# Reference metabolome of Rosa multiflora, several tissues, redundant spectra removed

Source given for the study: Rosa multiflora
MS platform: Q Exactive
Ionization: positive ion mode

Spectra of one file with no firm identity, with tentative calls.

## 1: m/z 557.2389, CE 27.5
55.019:37[C3H3O+] 79.055:6[C6H7+] 91.055:9[C7H7+] 95.050:10[C6H7O+] 103.055:27[C8H7+] 105.070:6[C8H9+] 107.050:12[C7H7O+] 111.045:8[C6H7O2+] 121.065:8[C8H9O+] 123.045:14[C7H7O2+] 131.049:63[C9H7O+] 137.060:100[C8H9O2+] 149.060:6[C9H9O2+] 151.039:20[C8H7O3+] 153.055:9[C8H9O3+] 161.060:10[C10H9O2+] 163.039:8[C9H7O3+] 163.076:32[C10H11O2+] 175.076:6[C11H11O2+] 177.055:14[C10H9O3+] 178.063:7 195.065:41[C10H11O4+]
What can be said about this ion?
Ion C30H37O10+, likely [M+H]+ of C30H36O10; structure open.

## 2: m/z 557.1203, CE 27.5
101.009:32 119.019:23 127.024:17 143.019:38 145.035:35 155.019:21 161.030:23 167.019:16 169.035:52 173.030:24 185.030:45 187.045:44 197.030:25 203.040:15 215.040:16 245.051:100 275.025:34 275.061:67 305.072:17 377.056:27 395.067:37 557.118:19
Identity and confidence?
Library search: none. No formula scored well. Losses from the precursor: C6H10O5 to 395.067.

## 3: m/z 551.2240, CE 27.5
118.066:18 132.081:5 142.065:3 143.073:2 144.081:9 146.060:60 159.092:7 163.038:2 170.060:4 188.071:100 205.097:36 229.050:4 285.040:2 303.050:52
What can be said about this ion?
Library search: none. Formula candidates: C26H35N2O11+ 0.50. Fragments with one fitting formula: 159.092 C10H11N2+, 144.081 C10H10N+, 132.081 C9H10N+, 118.066 C8H8N+.

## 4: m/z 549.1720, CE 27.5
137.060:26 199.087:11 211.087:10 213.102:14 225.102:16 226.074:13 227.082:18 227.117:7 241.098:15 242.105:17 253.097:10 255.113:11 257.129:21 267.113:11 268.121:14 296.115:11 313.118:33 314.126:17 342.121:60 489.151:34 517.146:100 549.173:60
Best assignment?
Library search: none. Formula candidates: C25H29N2O12+ 0.54. Under C25H29N2O12+: peaks explained: 517.146 C24H25N2O11+, 489.151 C23H25N2O10+, 313.118 C17H17N2O4+, 267.113 C16H15N2O2+, 257.129 C15H17N2O2+, 255.113 C15H15N2O2+, 253.097 C15H13N2O2+, 241.098 C14H13N2O2+, 227.082 C13H11N2O2+, 225.102 C14H13N2O+, 213.102 C13H13N2O+, 211.087 C13H11N2O+, 199.087 C12H11N2O+, 137.060 C8H9O2+. Losses from the precursor: CH4O to 517.146, C2H4O2 to 489.151.

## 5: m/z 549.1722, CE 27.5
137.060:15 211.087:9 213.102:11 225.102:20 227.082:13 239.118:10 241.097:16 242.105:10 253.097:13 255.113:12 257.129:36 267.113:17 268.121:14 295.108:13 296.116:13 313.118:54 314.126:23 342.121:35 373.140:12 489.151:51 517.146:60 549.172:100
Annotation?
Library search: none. Formula candidates: C25H29N2O12+ 0.79. Under C25H29N2O12+: assigned ions: 517.146 C24H25N2O11+, 489.151 C23H25N2O10+, 373.140 C19H21N2O6+, 313.118 C17H17N2O4+, 295.108 C17H15N2O3+, 267.113 C16H15N2O2+, 257.129 C15H17N2O2+, 255.113 C15H15N2O2+, 253.097 C15H13N2O2+, 241.097 C14H13N2O2+, 239.118 C15H15N2O+, 227.082 C13H11N2O2+, 225.102 C14H13N2O+, 213.102 C13H13N2O+, 211.087 C13H11N2O+, 137.060 C8H9O2+. Losses from the precursor: CH4O to 517.146, C2H4O2 to 489.151, C6H8O6 to 373.140.

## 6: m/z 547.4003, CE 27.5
55.055:29[C4H7+] 67.055:91[C5H7+] 69.071:23[C5H9+] 79.055:43[C6H7+] 81.034:46[C5H5O+] 81.071:86[C6H9+] 83.086:26[C6H11+] 85.029:22[C4H5O2+] 91.055:39[C7H7+] 93.070:32[C7H9+] 95.050:23[C6H7O+] 95.086:56[C7H11+] 105.070:27[C8H9+] 107.086:19[C8H11+] 109.102:22[C8H13+] 119.086:22[C9H11+] 121.101:16[C9H13+] 131.086:13[C10H11+] 193.123:45[C12H17O2+] 211.133:42[C12H19O3+] 529.387:15 547.399:100[precursor]
Identity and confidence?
Ion formula probably C33H55O6+.

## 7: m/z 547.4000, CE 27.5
55.055:50[C4H7+] 67.055:93[C5H7+] 69.071:40[C5H9+] 79.055:52[C6H7+] 81.034:52[C5H5O+] 81.071:97[C6H9+] 83.086:37[C6H11+] 91.055:41[C7H7+] 93.071:52[C7H9+] 95.050:41[C6H7O+] 95.086:65[C7H11+] 97.102:29[C7H13+] 105.070:36[C8H9+] 107.086:33[C8H11+] 109.102:33[C8H13+] 119.086:29[C9H11+] 121.102:24[C9H13+] 193.122:30[C12H17O2+] 267.159:42[C15H23O4+] 337.274:33[C21H37O3+] 529.389:69[C33H53O5+ (H2O lost)] 547.399:100[precursor]
Annotation?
Ion formula probably C33H55O6+.

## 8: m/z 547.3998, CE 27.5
55.055:32[C4H7+] 67.055:78[C5H7+] 69.071:19[C5H9+] 79.055:38[C6H7+] 81.034:44[C5H5O+] 81.071:76[C6H9+] 83.086:23[C6H11+] 85.029:19[C4H5O2+] 91.055:37[C7H7+] 93.071:35[C7H9+] 95.050:24[C6H7O+] 95.086:51[C7H11+] 105.070:28[C8H9+] 107.086:19[C8H11+] 109.102:19[C8H13+] 119.086:21[C9H11+] 121.102:18[C9H13+] 147.117:14[C11H15+] 193.123:41[C12H17O2+] 211.133:42[C12H19O3+] 529.389:23[C33H53O5+ (H2O lost)] 547.400:100[precursor]
What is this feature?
Ion formula probably C33H55O6+.

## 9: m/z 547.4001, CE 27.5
55.055:26[C4H7+] 67.055:84[C5H7+] 69.071:24[C5H9+] 79.055:41[C6H7+] 81.034:40[C5H5O+] 81.071:82[C6H9+] 83.086:26[C6H11+] 85.029:18[C4H5O2+] 91.055:37[C7H7+] 93.071:34[C7H9+] 95.050:24[C6H7O+] 95.086:59[C7H11+] 105.070:30[C8H9+] 107.086:18[C8H11+] 109.102:20[C8H13+] 119.086:26[C9H11+] 121.101:16[C9H13+] 133.101:14[C10H13+] 147.117:16[C11H15+] 193.123:39[C12H17O2+] 211.133:41[C12H19O3+] 547.400:100[precursor]
Which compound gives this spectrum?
Ion formula probably C33H55O6+.

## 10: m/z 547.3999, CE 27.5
55.055:32[C4H7+] 67.055:98[C5H7+] 69.071:25[C5H9+] 79.055:45[C6H7+] 81.034:52[C5H5O+] 81.071:100[C6H9+] 83.086:28[C6H11+] 85.029:23[C4H5O2+] 91.055:41[C7H7+] 93.070:37[C7H9+] 95.050:23[C6H7O+] 95.086:57[C7H11+] 105.070:30[C8H9+] 107.086:22[C8H11+] 109.102:21[C8H13+] 119.086:24[C9H11+] 121.101:19[C9H13+] 147.117:16[C11H15+] 193.123:47[C12H17O2+] 211.133:50[C12H19O3+] 529.389:18[C33H53O5+ (H2O lost)] 547.400:98[precursor]
What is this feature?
Ion formula probably C33H55O6+.

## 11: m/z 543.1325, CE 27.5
50.008:1 59.988:1 66.086:1 74.959:1 117.148:1 121.922:1 125.884:1 168.147:1 193.804:1 232.033:1 246.245:1 363.070:2[C15H16NaO9+ (C6H12O6 lost)] 381.079:18[C15H18NaO10+ (C6H10O5 lost)] 495.497:1 530.287:1 543.133:100[precursor]
Annotation?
Ion formula probably C21H28NaO15+.

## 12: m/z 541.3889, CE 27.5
55.055:27[C4H7+] 67.055:85[C5H7+] 69.071:20[C5H9+] 79.055:100[C6H7+] 81.071:68[C6H9+] 91.055:73[C7H7+] 93.070:86[C7H9+] 95.050:21[C6H7O+] 95.086:46[C7H11+] 105.070:48[C8H9+] 107.086:35[C8H11+] 117.070:13[C9H9+] 119.086:28[C9H11+] 121.101:18[C9H13+] 131.086:14[C10H11+] 133.101:17[C10H13+] 145.101:15[C11H13+] 147.117:32[C11H15+] 161.133:15[C12H17+] 171.117:24[C13H15+] 207.138:30[C13H19O2+] 541.390:83[precursor]
Identity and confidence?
Ion formula probably C34H53O5+.

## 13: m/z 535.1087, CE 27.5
69.034:6[C4H5O+] 81.034:6[C5H5O+] 85.029:7[C4H5O2+] 87.008:3 97.029:9[C5H5O2+] 99.045:2 109.029:4 121.029:3 127.039:5[C6H7O3+] 145.050:4[C6H9O4+] 153.019:4 165.018:2 287.055:100[C15H11O6+]
What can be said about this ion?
Likely UNII-Y21Y84KXUM, O=C(O)CC(=O)OCC1OC(Oc2c(-c3ccc(O)cc3)oc3cc(O)cc(O)c3c2=O)C(O)C(O)C1O or a close isomer (C24H22O14, [M+H]+). Likely class: Flavonoids.
Structure candidates for C24H22O14 [M+H]+, most likely first: UNII-Y21Y84KXUM, O=C(O)CC(=O)OCC1OC(Oc2c(-c3ccc(O)cc3)oc3cc(O)cc(O)c3c2=O)C(O)C(O)C1O (0.75); something else (0.25)

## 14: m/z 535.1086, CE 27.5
69.034:6[C4H5O+] 81.034:7[C5H5O+] 85.029:11[C4H5O2+] 87.008:5[C3H3O3+] 97.029:4 99.045:2 105.019:2 109.029:6[C6H5O2+] 121.029:2 127.039:8[C6H7O3+] 145.050:3 153.018:4[C7H5O4+] 159.029:4[C6H7O5+] 165.019:2 287.055:100[C15H11O6+]
Best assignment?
Likely UNII-Y21Y84KXUM, O=C(O)CC(=O)OCC1OC(Oc2c(-c3ccc(O)cc3)oc3cc(O)cc(O)c3c2=O)C(O)C(O)C1O or a close isomer (C24H22O14, [M+H]+). Likely class: Flavonoids.
Structure candidates for C24H22O14 [M+H]+, most likely first: UNII-Y21Y84KXUM, O=C(O)CC(=O)OCC1OC(Oc2c(-c3ccc(O)cc3)oc3cc(O)cc(O)c3c2=O)C(O)C(O)C1O (0.75); something else (0.25)

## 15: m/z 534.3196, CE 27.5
60.082:19[C3H10N+] 71.074:7 79.055:3 81.071:2 86.097:54[C5H12N+] 91.055:3 93.070:3 95.086:2 98.985:5[H4O4P+] 104.107:100[C5H14NO+] 105.070:2 107.086:4 109.102:3 119.086:3 125.000:28[C2H6O4P+] 133.101:3 184.073:96[C5H15NO4P+] 287.054:4 319.264:3 498.297:9[C26H45NO6P+ (2 H2O lost)] 516.309:37[C26H47NO7P+ (H2O lost)]
What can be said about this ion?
Probably PC 18:2, C26H48NO8P, as [M+H]+.

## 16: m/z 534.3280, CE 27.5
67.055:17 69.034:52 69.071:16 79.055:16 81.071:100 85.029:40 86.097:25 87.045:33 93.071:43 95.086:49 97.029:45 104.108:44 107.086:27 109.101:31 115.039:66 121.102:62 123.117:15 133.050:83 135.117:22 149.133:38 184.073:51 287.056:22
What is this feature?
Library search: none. No formula scored well. Fragments with one fitting formula: 149.133 C11H17+, 135.117 C10H15+, 133.050 C5H9O4+, 123.117 C9H15+, 121.102 C9H13+, 115.039 C5H7O3+, 109.101 C8H13+, 107.086 C8H11+, 104.108 C5H14NO+, 97.029 C5H5O2+, 95.086 C7H11+, 93.071 C7H9+, 86.097 C5H12N+, 85.029 C4H5O2+.

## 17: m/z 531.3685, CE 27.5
55.055:26[C4H7+] 67.055:100[C5H7+] 69.071:22[C5H9+] 79.055:70[C6H7+] 81.071:94[C6H9+] 91.055:75[C7H7+] 93.071:81[C7H9+] 95.086:42[C7H11+] 105.070:62[C8H9+] 107.086:65[C8H11+] 109.102:85[C8H13+] 119.086:26[C9H11+] 121.101:25[C9H13+] 131.085:20[C10H11+] 133.101:92[C10H13+] 135.117:18[C10H15+] 145.101:15[C11H13+] 151.112:50[C10H15O+] 253.144:80[C14H21O4+] 261.221:22[C18H29O+] 513.359:19[C32H49O5+ (H2O lost)] 531.368:79[precursor]
Identity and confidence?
Ion C32H51O6+, likely [M+H]+ of C32H50O6; structure open.

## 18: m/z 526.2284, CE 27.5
69.034:9[C4H5O+] 81.034:9[C5H5O+] 85.029:39[C4H5O2+] 91.055:10[C7H7+] 93.070:10[C7H9+] 97.029:11[C5H5O2+] 121.102:37[C9H13+] 123.117:9[C9H15+] 127.039:11[C6H7O3+] 129.070:9[C10H9+] 131.049:8[C9H7O+] 137.060:54[C8H9O2+] 145.050:14[C6H9O4+] 147.044:9[C9H7O2+] 149.060:13[C9H9O2+] 151.075:31[C9H11O2+] 163.076:12[C10H11O2+] 167.107:26[C10H15O2+] 175.076:28[C11H11O2+] 271.096:15[C16H15O4+] 299.128:19[C18H19O4+] 317.139:100[C18H21O5+]
Annotation?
Tentatively 4,7'-Epoxy-3'-methoxy-4',5,9,9'-lignanetetrol 9'-glucoside, COc1cc(C2Oc3c(O)cc(CCCO)cc3C2COC2OC(CO)C(O)C(O)C2O)ccc1O or a related isomer (C25H32O11, [M+NH4]+). Likely class: 2-arylbenzofuran flavonoids.

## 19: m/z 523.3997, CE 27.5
55.055:17[C4H7+] 57.071:43[C4H9+] 67.055:30[C5H7+] 69.071:11[C5H9+] 71.086:32[C5H11+] 79.055:15[C6H7+] 81.034:42[C5H5O+] 81.071:33[C6H9+] 83.086:26[C6H11+] 85.029:23[C4H5O2+] 85.102:14[C6H13+] 91.055:19[C7H7+] 93.071:11[C7H9+] 95.050:18[C6H7O+] 95.086:33[C7H11+] 105.070:14[C8H9+] 109.102:13[C8H13+] 119.086:10[C9H11+] 175.112:14[C12H15O+] 193.123:48[C12H17O2+] 211.133:47[C12H19O3+] 523.400:100[precursor]
What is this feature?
Ion formula probably C31H55O6+.

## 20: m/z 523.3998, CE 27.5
55.055:14[C4H7+] 57.071:46[C4H9+] 67.055:30[C5H7+] 69.071:15[C5H9+] 71.086:35[C5H11+] 79.055:19[C6H7+] 81.034:45[C5H5O+] 81.071:37[C6H9+] 83.086:26[C6H11+] 85.029:23[C4H5O2+] 85.102:19[C6H13+] 91.055:22[C7H7+] 93.070:12[C7H9+] 95.050:18[C6H7O+] 95.086:35[C7H11+] 105.070:14[C8H9+] 109.102:15[C8H13+] 119.086:12[C9H11+] 175.112:13[C12H15O+] 193.123:47[C12H17O2+] 211.133:52[C12H19O3+] 523.400:100[precursor]
Annotation?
Ion formula probably C31H55O6+.

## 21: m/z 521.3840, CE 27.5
55.055:14[C4H7+] 57.071:28[C4H9+] 67.055:25[C5H7+] 69.071:15[C5H9+] 71.086:20[C5H11+] 79.055:20[C6H7+] 81.071:28[C6H9+] 83.086:17[C6H11+] 85.102:8[C6H13+] 91.055:9[C7H7+] 93.070:32[C7H9+] 95.086:43[C7H11+] 107.086:21[C8H11+] 109.102:9[C8H13+] 117.070:8[C9H9+] 121.102:12[C9H13+] 135.117:35[C10H15+] 145.101:21[C11H13+] 163.112:47[C11H15O+] 181.122:10[C11H17O2+] 227.128:100[C12H19O4+] 521.383:62[precursor]
What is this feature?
Ion formula probably C31H53O6+.

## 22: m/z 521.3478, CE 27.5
81.071:24[C6H9+] 91.055:22[C7H7+] 93.070:37[C7H9+] 95.086:18[C7H11+] 105.070:28[C8H9+] 107.086:28[C8H11+] 119.086:35[C9H11+] 121.102:33[C9H13+] 131.086:25[C10H11+] 133.101:30[C10H13+] 145.101:28[C11H13+] 147.117:19[C11H15+] 173.133:27[C13H17+] 175.148:22[C13H19+] 185.132:46[C14H17+] 187.148:26[C14H19+] 199.148:25[C15H19+] 203.144:49[C14H19O+] 249.149:20[C15H21O3+] 439.320:26 457.331:100[C29H45O4+ (CH2O2 + H2O lost)] 503.337:56[C30H47O6+ (H2O lost)]
Annotation?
Tentatively Platicodigenin, CC1(C)CCC2(C(=O)O)C(O)CC3(C)C(=CCC4C5(C)CC(O)C(O)C(CO)(CO)C5CCC43C)C2C1 or a related isomer (C30H48O7, [M+H]+).
